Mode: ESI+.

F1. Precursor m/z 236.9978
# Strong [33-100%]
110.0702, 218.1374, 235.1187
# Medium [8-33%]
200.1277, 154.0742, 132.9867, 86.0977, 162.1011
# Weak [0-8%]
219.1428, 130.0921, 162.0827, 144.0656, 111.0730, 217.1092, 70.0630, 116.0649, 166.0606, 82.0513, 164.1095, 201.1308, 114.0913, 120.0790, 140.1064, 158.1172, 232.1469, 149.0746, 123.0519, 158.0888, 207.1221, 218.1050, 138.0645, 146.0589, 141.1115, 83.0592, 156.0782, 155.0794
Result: No confident match or formula. Retention time: 0.3 min.

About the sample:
Source given for the study: food metagenome
Mass spectrometer: maXis
Extract: ethanol-water
Method: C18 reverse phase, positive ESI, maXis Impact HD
Material: food
Dataset: GFOP - Food - Plate1-26;28
Keywords: Food, Global FoodOmics, GFOP, Beverage
MassIVE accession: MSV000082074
